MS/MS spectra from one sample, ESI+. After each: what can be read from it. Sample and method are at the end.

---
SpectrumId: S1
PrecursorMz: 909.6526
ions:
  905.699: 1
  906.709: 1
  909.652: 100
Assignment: Tentative composition C46H94NaO15+. Another ion of the same compound would help confirm this. Retention 488 s.

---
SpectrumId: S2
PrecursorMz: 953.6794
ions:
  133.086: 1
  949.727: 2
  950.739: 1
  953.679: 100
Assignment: Tentative composition C48H98NaO16+. Another ion of the same compound would help confirm this. Retention 488 s.

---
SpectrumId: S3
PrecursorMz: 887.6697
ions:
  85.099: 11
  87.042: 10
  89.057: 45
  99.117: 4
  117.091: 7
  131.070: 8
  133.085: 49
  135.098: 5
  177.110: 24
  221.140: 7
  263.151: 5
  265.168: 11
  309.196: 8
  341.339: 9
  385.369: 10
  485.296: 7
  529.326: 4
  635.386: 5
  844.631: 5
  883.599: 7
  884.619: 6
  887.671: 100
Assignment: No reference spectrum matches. No formula scored well. Fragments with one fitting formula: 131.070 C6H11O3+, 117.091 C6H13O2+, 99.117 C7H15+. Retention 489 s.

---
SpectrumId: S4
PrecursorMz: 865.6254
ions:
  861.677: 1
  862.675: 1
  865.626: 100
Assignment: Tentative composition C44H90NaO14+. Another ion of the same compound would help confirm this. Retention 490 s.

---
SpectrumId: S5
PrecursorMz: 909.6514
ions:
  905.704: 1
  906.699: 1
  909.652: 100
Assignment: Tentative composition C46H94NaO15+. Another ion of the same compound would help confirm this. Retention 490 s.

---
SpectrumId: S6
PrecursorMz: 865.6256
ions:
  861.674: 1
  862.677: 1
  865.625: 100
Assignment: Tentative composition C44H90NaO14+. Another ion of the same compound would help confirm this. Retention 491 s.

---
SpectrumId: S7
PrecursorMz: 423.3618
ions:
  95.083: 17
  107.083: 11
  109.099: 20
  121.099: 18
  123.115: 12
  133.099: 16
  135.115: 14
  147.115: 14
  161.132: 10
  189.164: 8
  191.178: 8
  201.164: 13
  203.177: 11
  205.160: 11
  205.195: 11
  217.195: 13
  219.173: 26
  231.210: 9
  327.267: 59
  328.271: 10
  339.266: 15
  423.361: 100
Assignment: Ion C30H47O+, likely [M+H]+ of C30H46O; structure open. Retention 491 s.

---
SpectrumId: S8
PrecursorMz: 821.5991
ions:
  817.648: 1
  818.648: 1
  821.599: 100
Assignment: Tentative composition C42H86NaO13+. Another ion of the same compound would help confirm this. Retention 492 s.

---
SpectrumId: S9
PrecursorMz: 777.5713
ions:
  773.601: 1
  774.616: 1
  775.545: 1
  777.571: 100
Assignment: Tentative composition C40H82NaO12+. Another ion of the same compound would help confirm this. Retention 492 s.

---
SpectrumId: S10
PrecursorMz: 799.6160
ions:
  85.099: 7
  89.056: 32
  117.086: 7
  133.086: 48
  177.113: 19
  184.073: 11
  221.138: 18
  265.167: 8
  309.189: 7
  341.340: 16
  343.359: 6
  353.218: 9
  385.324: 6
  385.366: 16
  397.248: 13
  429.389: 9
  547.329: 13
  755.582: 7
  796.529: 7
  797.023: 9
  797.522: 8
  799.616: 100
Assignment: Tentative composition C42H87O13+. A better scan would help confirm this. Retention 492 s.

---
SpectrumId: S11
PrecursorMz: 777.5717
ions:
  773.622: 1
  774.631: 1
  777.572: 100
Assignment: Ion formula C40H82NaO12+; adduct and structure open. Another ion of the same compound would help confirm this. Retention 492 s.

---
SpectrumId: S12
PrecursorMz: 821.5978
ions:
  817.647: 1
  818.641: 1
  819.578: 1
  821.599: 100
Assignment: Tentative composition C42H86NaO13+. Another ion of the same compound would help confirm this. Retention 493 s.

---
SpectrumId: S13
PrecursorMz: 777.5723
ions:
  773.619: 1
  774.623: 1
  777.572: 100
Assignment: Tentative composition C40H82NaO12+. Another ion of the same compound would help confirm this. Retention 493 s.

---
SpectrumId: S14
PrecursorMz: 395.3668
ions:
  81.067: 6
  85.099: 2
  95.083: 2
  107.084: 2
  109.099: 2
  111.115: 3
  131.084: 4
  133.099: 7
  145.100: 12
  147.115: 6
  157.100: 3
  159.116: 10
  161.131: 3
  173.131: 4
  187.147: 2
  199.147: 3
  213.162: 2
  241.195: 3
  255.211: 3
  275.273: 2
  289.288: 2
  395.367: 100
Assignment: Ion formula C29H47+; adduct and structure open. A better scan would help confirm this. Retention 494 s.

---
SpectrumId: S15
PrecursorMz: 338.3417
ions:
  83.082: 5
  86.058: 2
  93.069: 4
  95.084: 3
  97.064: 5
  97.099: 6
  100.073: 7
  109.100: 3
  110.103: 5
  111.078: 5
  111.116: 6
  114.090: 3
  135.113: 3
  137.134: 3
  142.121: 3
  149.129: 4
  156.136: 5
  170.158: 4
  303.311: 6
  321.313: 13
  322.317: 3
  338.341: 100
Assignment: Ion formula C22H44NO+; adduct and structure open. Retention 495 s.

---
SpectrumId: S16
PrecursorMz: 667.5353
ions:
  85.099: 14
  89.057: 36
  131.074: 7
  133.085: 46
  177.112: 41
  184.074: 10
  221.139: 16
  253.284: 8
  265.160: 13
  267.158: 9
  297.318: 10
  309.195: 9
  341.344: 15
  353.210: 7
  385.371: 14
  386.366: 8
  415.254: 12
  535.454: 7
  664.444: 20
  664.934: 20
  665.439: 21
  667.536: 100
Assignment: Tentative composition C36H75O10+. A better scan would help confirm this. Retention 496 s.

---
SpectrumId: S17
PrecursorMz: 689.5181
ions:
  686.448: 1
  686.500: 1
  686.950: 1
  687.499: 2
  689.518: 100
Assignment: Tentative composition C36H74NaO10+. Another ion of the same compound would help confirm this. Retention 497 s.

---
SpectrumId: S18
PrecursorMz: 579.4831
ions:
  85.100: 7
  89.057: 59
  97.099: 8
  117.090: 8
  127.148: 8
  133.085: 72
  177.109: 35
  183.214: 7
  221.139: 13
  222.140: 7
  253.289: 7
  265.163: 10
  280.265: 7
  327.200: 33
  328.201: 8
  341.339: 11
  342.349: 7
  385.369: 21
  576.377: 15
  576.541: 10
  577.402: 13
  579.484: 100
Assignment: Ion C32H67O8+, likely [M+H]+ of C32H66O8; structure open. Retention 498 s.

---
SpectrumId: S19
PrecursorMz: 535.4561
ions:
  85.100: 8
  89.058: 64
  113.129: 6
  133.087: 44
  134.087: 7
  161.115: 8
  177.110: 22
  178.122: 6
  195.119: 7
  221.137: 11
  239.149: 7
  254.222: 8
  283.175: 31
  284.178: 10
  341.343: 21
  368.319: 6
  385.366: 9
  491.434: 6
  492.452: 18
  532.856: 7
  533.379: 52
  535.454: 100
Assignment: Tentative composition C30H63O7+. A better scan would help confirm this. Retention 500 s.

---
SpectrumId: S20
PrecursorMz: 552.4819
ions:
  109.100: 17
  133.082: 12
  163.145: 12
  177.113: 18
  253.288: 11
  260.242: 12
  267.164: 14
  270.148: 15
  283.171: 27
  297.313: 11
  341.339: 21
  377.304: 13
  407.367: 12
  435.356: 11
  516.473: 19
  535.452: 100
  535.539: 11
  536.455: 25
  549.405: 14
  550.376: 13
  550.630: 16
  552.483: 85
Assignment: Ion formula C30H66NO7+; adduct and structure open. A better scan would help confirm this. Retention 501 s.

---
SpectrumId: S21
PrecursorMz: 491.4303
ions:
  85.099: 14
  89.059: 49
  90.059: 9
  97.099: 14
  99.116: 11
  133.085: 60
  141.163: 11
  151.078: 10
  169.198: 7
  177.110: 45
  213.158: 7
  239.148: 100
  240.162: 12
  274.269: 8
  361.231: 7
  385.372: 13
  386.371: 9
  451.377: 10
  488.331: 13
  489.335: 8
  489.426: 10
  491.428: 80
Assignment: Ion C28H59O6+, likely [M+H]+ of C28H58O6; structure open. (p = 0.86). Retention 501 s.
Assigned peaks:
  99.116: C7H15+
  141.163: C10H21+
  239.148: C10H23O6+
Candidates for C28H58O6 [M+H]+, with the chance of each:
  2-[2-[2-[2-(2-octadecoxyethoxy)ethoxy]ethoxy]ethoxy]ethanol, CCCCCCCCCCCCCCCCCCOCCOCCOCCOCCOCCO, p=0.38
  CCCCCCCCCCCCOCCOCCOCCOCCOCCOCCCCCC, p=0.07
  CCCCCCCCCCCCCOCCOCCOCCOCCOCCOCCCCC, p=0.04
  CCCCCCCCCC(CCCCCCC)COCCOCCOCCOCCOCCO, p=0.04
  something else, p=0.47

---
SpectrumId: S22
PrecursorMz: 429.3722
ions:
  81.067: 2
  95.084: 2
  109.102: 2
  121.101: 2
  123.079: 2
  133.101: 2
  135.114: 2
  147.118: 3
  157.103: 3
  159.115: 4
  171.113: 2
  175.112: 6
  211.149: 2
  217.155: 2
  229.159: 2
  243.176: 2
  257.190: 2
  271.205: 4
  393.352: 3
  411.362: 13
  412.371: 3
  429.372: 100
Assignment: Ion formula C29H49O2+; adduct and structure open. Retention 501 s.
